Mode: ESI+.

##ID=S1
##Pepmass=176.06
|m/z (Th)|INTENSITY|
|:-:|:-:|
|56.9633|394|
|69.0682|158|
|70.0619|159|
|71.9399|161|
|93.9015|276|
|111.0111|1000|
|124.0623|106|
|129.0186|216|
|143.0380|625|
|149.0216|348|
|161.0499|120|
Reads as inorganic or metal-containing ion. This scan alone may not settle the call. Estimated probability 0.78. The spectrum may be mixed. It comes off at 3.3 min.

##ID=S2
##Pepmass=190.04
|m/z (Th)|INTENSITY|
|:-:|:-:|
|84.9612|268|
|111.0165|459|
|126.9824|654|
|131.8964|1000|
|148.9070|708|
Reads as inorganic or metal-containing ion. This scan alone may not settle the call. Estimated probability 0.78. It comes off at 3.3 min.

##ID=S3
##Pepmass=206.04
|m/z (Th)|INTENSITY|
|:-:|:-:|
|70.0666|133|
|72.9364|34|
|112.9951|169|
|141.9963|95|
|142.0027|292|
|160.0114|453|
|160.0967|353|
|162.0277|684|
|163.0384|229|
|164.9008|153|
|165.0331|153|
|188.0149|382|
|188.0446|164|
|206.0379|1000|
Reads as siloxane background ion. This scan alone may not settle the call. Estimated probability 0.93. It comes off at 3.3 min.

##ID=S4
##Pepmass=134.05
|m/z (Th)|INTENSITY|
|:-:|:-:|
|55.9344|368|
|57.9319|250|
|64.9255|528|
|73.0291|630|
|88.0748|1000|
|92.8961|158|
Reads as inorganic or metal-containing ion. This scan alone may not settle the call. Estimated probability 0.78. It comes off at 3.3 min.

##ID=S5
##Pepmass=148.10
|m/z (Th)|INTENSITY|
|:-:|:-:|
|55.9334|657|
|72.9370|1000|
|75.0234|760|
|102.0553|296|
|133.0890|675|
Reads as inorganic or metal-containing ion. This scan alone may not settle the call. Estimated probability 0.78. It comes off at 3.3 min.

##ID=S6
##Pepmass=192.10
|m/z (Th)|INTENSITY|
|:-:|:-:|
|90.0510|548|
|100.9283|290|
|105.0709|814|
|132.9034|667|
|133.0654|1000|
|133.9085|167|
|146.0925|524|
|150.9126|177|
Reads as inorganic or metal-containing ion. This scan alone may not settle the call. Estimated probability 0.78. The spectrum may be mixed. It comes off at 3.3 min.

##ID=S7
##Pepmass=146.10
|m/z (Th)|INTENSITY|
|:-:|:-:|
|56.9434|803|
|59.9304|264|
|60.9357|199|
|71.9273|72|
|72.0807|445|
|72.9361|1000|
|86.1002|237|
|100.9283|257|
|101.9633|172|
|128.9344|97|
Reads as inorganic or metal-containing ion. Estimated probability 0.80. It comes off at 3.3 min.

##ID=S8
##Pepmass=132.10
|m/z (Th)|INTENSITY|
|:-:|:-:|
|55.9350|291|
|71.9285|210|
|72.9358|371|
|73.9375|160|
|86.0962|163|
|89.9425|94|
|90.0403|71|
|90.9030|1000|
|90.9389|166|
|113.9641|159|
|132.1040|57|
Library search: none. No formula scored well. By mass alone: 86.0962 C5H12N+. The spectrum may be mixed. It comes off at 3.3 min.

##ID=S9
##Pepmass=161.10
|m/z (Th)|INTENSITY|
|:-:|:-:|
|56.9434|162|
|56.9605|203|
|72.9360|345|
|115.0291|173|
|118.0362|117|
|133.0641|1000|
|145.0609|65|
Reads as inorganic or metal-containing ion. This scan alone may not settle the call. Estimated probability 0.78. It comes off at 3.3 min.

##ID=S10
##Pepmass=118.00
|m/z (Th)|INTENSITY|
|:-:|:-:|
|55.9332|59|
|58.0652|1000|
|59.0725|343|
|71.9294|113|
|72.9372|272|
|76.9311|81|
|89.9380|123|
Reads as inorganic or metal-containing ion. This scan alone may not settle the call. Estimated probability 0.78. It comes off at 3.3 min.

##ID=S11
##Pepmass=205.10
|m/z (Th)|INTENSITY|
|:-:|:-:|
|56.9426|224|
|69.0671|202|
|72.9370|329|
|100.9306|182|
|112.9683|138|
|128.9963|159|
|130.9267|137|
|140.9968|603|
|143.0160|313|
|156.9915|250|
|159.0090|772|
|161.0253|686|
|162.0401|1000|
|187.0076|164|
Reads as inorganic or metal-containing ion. This scan alone may not settle the call. Estimated probability 0.78. It comes off at 3.4 min.

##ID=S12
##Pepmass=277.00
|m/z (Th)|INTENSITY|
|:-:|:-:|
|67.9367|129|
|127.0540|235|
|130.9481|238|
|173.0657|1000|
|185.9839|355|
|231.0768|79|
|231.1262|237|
Reads as inorganic or metal-containing ion. This scan alone may not settle the call. Estimated probability 0.78. It comes off at 3.4 min.

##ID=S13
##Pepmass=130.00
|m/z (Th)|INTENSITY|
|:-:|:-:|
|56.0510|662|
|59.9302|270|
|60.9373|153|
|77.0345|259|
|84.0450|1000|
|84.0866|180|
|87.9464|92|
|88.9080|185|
Reads as inorganic or metal-containing ion. This scan alone may not settle the call. Estimated probability 0.78. It comes off at 3.4 min.

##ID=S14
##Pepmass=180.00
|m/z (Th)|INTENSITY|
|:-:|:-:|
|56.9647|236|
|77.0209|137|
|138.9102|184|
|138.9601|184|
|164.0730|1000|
Reads as inorganic or metal-containing ion. This scan alone may not settle the call. Estimated probability 0.78. It comes off at 3.4 min.

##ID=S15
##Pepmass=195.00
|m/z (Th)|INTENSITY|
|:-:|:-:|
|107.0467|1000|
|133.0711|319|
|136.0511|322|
Reads as inorganic or metal-containing ion. This scan alone may not settle the call. Estimated probability 0.78. It comes off at 3.4 min.

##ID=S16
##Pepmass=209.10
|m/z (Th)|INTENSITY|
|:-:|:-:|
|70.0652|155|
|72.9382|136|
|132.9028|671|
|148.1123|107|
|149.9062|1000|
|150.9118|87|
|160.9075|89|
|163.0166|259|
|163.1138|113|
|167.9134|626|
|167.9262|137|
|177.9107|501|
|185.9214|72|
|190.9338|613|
Reads as inorganic or metal-containing ion. Estimated probability 0.80. It comes off at 3.4 min.

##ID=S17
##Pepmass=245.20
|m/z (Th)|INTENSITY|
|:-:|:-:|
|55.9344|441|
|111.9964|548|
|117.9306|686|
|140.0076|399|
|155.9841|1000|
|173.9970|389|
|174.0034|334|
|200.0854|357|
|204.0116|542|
Reads as inorganic or metal-containing ion. This scan alone may not settle the call. Estimated probability 0.78. It comes off at 3.4 min.

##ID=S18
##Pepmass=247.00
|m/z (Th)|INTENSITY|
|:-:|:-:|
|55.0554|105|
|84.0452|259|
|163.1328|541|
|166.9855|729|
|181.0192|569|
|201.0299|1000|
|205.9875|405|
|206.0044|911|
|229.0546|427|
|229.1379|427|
Reads as inorganic or metal-containing ion. This scan alone may not settle the call. Estimated probability 0.78. It comes off at 3.4 min.

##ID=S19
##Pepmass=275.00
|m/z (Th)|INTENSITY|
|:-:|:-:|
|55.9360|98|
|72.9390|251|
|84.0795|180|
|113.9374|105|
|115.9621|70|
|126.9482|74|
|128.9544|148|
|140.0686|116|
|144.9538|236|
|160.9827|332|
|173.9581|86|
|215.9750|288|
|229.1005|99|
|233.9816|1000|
Reads as inorganic or metal-containing ion. This scan alone may not settle the call. Estimated probability 0.78. It comes off at 3.4 min.

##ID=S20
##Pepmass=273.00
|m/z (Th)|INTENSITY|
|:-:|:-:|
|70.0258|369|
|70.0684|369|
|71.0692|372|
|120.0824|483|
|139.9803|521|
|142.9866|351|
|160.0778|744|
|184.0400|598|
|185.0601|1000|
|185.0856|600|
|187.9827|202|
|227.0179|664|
Reads as inorganic or metal-containing ion. This scan alone may not settle the call. Estimated probability 0.78. It comes off at 3.4 min.

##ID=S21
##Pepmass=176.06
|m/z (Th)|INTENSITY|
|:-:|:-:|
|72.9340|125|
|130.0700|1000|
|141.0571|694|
Reads as inorganic or metal-containing ion. This scan alone may not settle the call. Estimated probability 0.78. It comes off at 3.4 min.

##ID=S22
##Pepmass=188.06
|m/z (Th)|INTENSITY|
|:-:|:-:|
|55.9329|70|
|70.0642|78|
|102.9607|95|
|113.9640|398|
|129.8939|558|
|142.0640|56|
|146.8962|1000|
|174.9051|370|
Reads as inorganic or metal-containing ion. Estimated probability 0.80. It comes off at 3.4 min.

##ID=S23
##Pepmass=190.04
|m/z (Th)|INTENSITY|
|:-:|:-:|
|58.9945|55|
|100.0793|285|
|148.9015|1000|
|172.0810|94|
Reads as inorganic or metal-containing ion. This scan alone may not settle the call. Estimated probability 0.78. It comes off at 3.4 min.

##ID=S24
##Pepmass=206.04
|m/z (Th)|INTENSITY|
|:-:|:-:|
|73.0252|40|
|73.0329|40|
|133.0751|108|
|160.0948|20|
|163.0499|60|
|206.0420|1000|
Reads as siloxane background ion. This scan alone may not settle the call. Estimated probability 0.93. It comes off at 3.4 min.

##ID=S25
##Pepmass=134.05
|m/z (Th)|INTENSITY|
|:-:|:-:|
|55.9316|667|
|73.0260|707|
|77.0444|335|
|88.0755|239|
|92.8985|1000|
Reads as inorganic or metal-containing ion. This scan alone may not settle the call. Estimated probability 0.78. It comes off at 3.4 min.

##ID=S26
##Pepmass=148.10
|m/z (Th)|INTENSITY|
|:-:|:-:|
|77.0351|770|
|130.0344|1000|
Reads as inorganic or metal-containing ion. This scan alone may not settle the call. Estimated probability 0.78. It comes off at 3.4 min.

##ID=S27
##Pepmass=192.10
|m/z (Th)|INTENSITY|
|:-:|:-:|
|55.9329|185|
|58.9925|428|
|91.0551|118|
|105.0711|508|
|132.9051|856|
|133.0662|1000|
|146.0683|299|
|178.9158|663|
Reads as inorganic or metal-containing ion. This scan alone may not settle the call. Estimated probability 0.78. It comes off at 3.4 min.

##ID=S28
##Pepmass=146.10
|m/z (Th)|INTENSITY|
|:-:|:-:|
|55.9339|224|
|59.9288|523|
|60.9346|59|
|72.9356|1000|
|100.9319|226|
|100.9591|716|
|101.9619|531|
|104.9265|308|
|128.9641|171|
Reads as inorganic or metal-containing ion. Estimated probability 0.80. It comes off at 3.4 min.

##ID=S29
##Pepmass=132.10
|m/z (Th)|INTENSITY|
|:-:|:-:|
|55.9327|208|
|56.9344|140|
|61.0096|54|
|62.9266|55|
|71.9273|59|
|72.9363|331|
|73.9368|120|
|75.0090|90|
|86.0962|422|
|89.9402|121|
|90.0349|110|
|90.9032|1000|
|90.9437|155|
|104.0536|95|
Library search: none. No formula scored well. By mass alone: 86.0962 C5H12N+. The spectrum may be mixed. It comes off at 3.4 min.

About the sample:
Organism: Mus musculus
MS platform: ABI Sciex 5600 TripleTOF
Genotype: Ahr heterozygous (Ahr+/-)
Material: serum
Treatment: none (chow diet)
Sample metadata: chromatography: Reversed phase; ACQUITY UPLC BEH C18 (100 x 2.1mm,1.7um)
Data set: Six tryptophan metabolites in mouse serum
